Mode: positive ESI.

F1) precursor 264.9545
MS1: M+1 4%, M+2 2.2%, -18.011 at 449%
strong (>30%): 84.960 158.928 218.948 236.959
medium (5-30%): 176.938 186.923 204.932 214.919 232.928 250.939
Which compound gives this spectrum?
Reads as inorganic or metal-containing ion. Estimated probability 0.80. Eluted at 11.5 min. CE 40.

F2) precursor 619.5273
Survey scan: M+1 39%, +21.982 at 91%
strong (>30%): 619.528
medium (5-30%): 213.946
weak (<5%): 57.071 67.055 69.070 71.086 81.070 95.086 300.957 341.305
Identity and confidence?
Best ion formula, uncertain: C39H71O5+. A better scan would help confirm this. Eluted at 11.5 min. CE 40.

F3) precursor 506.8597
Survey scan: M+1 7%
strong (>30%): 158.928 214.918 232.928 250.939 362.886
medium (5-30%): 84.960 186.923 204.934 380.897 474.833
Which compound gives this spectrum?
Reads as inorganic or metal-containing ion. Estimated probability 0.80. Eluted at 11.6 min. CE 40.

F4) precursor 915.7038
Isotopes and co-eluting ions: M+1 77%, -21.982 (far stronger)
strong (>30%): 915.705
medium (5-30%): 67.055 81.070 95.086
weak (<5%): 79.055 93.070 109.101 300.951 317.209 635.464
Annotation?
Likely formula C57H96O7 ([M+Na]+, ion C57H96NaO7+). Estimated probability 0.80. Eluted at 11.5 min. CE 40.
Peak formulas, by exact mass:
67.055: C5H7+
79.055: C6H7+
81.070: C6H9+
93.070: C7H9+
95.086: C7H11+
109.101: C8H13+
317.209: C18H30NaO3+
635.464: C39H64NaO5+
915.705: C57H96NaO7+ (precursor)

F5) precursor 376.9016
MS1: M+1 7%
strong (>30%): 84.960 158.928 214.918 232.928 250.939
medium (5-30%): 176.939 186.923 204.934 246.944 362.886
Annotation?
Reads as inorganic or metal-containing ion. Estimated probability 0.80. Eluted at 11.5 min. CE 40.

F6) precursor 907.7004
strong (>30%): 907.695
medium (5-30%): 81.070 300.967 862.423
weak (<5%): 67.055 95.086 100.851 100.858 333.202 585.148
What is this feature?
Fragments with one fitting formula: 95.086 C7H11+, 81.070 C6H9+, 67.055 C5H7+. No formula scored well. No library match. The spectrum may be mixed. Eluted at 11.5 min. CE 40.

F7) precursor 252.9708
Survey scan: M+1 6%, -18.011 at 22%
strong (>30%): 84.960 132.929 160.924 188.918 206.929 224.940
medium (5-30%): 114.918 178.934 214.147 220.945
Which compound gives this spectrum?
Reads as inorganic or metal-containing ion. Estimated probability 0.80. Eluted at 11.6 min. CE 40.

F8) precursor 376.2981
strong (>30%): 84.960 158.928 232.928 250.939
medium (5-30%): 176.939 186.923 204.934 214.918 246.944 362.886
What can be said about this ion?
The ion is C22H43KNO+. Another ion of the same compound would help confirm this. Some main peaks are unassigned, so the spectrum may be mixed. The spectrum may be mixed. Eluted at 11.5 min. CE 40.

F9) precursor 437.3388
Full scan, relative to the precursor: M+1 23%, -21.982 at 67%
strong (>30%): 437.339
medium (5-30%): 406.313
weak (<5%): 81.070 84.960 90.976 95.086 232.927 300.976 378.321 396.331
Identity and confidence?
The ion is C28H46NaO2+. Another ion of the same compound would help confirm this. Eluted at 11.5 min. CE 40.

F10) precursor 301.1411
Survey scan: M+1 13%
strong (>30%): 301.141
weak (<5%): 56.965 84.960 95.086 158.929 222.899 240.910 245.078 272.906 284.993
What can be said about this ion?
The ion is C16H22NaO4+. A better scan would help confirm this. Eluted at 11.5 min. CE 40.

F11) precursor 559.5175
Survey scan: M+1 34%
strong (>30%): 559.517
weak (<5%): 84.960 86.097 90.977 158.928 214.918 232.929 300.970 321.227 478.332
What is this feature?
Reads as inorganic or metal-containing ion. A better scan would help confirm this. Estimated probability 0.78. Eluted at 11.5 min. CE 40.

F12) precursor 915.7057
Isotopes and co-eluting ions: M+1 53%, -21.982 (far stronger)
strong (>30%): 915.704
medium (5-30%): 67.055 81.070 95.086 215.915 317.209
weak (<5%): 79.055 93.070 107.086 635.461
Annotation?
Best ion formula, uncertain: C57H96NaO7+. Estimated probability 0.81. Eluted at 11.5 min. CE 40.
Peak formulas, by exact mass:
67.055: C5H7+
79.055: C6H7+
81.070: C6H9+
93.070: C7H9+
95.086: C7H11+
107.086: C8H11+
317.209: C18H30NaO3+
915.704: C57H96NaO7+ (precursor)

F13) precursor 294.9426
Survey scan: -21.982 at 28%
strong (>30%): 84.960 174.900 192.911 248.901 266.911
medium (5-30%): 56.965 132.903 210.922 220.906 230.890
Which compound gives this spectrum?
Reads as inorganic or metal-containing ion. Estimated probability 0.80. Eluted at 11.6 min. CE 40.

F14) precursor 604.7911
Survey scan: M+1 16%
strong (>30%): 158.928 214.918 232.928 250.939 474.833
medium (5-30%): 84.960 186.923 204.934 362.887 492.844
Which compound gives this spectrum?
Reads as inorganic or metal-containing ion. Estimated probability 0.80. Eluted at 11.6 min. CE 40.

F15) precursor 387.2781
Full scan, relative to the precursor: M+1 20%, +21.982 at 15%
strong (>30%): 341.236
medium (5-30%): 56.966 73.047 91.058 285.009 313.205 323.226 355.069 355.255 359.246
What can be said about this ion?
Losses from the precursor: C2H6O to 341.236. No formula scored well. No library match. Eluted at 11.5 min. CE 40.

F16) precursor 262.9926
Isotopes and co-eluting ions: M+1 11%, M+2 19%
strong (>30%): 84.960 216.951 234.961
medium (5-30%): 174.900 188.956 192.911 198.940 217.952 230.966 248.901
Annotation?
Reads as inorganic or metal-containing ion. Estimated probability 0.80. Eluted at 11.6 min. CE 40.

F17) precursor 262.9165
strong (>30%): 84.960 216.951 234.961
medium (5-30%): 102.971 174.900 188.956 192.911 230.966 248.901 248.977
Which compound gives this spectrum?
Reads as inorganic or metal-containing ion. Estimated probability 0.80. The spectrum may be mixed. Eluted at 11.6 min. CE 40.

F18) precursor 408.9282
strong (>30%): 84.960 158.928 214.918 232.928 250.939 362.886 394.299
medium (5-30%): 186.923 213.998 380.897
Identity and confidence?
Reads as inorganic or metal-containing ion. Estimated probability 0.80. The spectrum may be mixed. Eluted at 11.5 min. CE 40.

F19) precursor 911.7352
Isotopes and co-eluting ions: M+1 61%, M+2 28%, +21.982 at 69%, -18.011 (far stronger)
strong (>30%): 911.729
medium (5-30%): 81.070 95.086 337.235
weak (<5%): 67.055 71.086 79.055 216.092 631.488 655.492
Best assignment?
Fragments with one fitting formula: 95.086 C7H11+, 81.070 C6H9+, 79.055 C6H7+, 71.086 C5H11+, 67.055 C5H7+. No formula scored well. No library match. Eluted at 11.5 min. CE 40.

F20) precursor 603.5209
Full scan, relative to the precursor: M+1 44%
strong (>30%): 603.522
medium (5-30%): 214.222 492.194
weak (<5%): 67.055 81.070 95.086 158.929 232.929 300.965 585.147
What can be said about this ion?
Fragments with one fitting formula: 95.086 C7H11+, 81.070 C6H9+, 67.055 C5H7+. No formula scored well. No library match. Eluted at 11.5 min. CE 40.

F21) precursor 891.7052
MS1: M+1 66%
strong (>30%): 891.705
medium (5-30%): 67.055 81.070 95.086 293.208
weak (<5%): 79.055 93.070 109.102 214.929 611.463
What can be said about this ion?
Likely formula C55H96O7 ([M+Na]+, ion C55H96NaO7+). Estimated probability 0.76. Eluted at 11.5 min. CE 40.
Peak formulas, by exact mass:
67.055: C5H7+
79.055: C6H7+
81.070: C6H9+
93.070: C7H9+
95.086: C7H11+
109.102: C8H13+
293.208: C16H30NaO3+
891.705: C55H96NaO7+ (precursor)

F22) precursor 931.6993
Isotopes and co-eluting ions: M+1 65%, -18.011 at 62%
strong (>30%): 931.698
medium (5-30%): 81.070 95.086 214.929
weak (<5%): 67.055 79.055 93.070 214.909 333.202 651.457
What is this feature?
Fragments with one fitting formula: 95.086 C7H11+, 93.070 C7H9+, 81.070 C6H9+, 79.055 C6H7+, 67.055 C5H7+. No formula scored well. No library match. Eluted at 11.6 min. CE 40.

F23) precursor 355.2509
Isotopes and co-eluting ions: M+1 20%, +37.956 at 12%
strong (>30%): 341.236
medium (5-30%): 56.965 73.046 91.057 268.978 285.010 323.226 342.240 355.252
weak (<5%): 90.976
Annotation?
Losses from the precursor: CH4O to 323.226. Formula candidates: C19H36N2O2P+ (score 0.09, explains 27%). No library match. Eluted at 11.5 min. CE 40.

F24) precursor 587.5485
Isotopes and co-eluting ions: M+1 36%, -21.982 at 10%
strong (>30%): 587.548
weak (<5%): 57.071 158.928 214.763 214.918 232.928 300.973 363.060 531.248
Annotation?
The ion is C36H72N2NaO2+. Another ion of the same compound would help confirm this. Eluted at 11.6 min. CE 40.

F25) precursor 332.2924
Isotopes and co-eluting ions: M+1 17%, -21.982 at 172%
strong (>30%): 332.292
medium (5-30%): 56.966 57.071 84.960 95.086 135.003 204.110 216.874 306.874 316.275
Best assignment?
Best ion formula, uncertain: C20H39NNaO+. Another ion of the same compound would help confirm this. Eluted at 11.5 min. CE 40.

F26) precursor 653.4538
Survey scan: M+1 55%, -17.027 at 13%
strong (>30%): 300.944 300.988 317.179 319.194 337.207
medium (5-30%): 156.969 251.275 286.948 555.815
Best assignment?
Best ion formula, uncertain: C39H66KO5+. Another ion of the same compound would help confirm this. Eluted at 11.5 min. CE 40.

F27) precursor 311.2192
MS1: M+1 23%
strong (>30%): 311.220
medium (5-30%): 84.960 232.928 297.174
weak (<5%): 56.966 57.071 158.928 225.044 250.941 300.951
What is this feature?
Fragments with one fitting formula: 57.071 C4H9+. No formula scored well. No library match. Eluted at 11.5 min. CE 40.

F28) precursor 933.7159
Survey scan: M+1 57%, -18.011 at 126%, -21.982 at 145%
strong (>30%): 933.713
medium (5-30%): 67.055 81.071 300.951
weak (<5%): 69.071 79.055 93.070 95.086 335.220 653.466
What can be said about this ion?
Best ion formula, uncertain: C57H98NaO8+. Eluted at 11.5 min. CE 40.
Peak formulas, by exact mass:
67.055: C5H7+
69.071: C5H9+
79.055: C6H7+
81.071: C6H9+
93.070: C7H9+
95.086: C7H11+
335.220: C18H32NaO4+
933.713: C57H98NaO8+ (precursor)

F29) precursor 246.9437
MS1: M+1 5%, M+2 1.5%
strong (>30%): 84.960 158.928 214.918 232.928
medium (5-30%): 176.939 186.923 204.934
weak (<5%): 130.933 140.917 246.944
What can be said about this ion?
Reads as inorganic or metal-containing ion. Estimated probability 0.80. Eluted at 11.6 min. CE 40.

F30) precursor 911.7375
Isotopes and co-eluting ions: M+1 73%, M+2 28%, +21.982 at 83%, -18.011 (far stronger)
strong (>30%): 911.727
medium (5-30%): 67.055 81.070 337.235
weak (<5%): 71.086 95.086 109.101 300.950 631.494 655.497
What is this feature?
Fragments with one fitting formula: 109.101 C8H13+, 95.086 C7H11+, 81.070 C6H9+, 71.086 C5H11+, 67.055 C5H7+. No formula scored well. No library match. Eluted at 11.6 min. CE 40.

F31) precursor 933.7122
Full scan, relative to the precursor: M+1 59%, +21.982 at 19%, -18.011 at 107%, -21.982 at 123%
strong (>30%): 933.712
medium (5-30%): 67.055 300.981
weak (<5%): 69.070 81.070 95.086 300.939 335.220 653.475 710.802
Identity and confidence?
Fragments with one fitting formula: 95.086 C7H11+, 81.070 C6H9+, 69.070 C5H9+, 67.055 C5H7+. No formula scored well. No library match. Eluted at 11.6 min. CE 40.

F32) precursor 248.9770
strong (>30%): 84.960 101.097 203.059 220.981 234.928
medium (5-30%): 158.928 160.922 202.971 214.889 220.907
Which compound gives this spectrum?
Reads as inorganic or metal-containing ion. Estimated probability 0.80. The spectrum may be mixed. Eluted at 11.5 min. CE 40.

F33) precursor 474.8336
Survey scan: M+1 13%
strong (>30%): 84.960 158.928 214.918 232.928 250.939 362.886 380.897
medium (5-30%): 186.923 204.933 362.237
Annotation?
Reads as inorganic or metal-containing ion. Estimated probability 0.80. Eluted at 11.5 min. CE 40.

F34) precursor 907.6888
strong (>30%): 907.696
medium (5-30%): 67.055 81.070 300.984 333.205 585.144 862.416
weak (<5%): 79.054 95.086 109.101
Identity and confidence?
Fragments with one fitting formula: 109.101 C8H13+, 95.086 C7H11+, 81.070 C6H9+, 79.054 C6H7+, 67.055 C5H7+. No formula scored well. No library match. Eluted at 11.6 min. CE 40.

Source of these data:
Organism or sample type: Triticum aestivum
Acquired on: Thermo Q Exactive HF-X Orbitrap
Run details: extract: 80% methanol; method: positive polarity, C18; strain: Zhoumai 22; material: grain; chromatography: Reversed phase; Thermo Hypersil GOLD C18 (100 x 2.1mm, 1.9um); sample source: wheat grains
Study: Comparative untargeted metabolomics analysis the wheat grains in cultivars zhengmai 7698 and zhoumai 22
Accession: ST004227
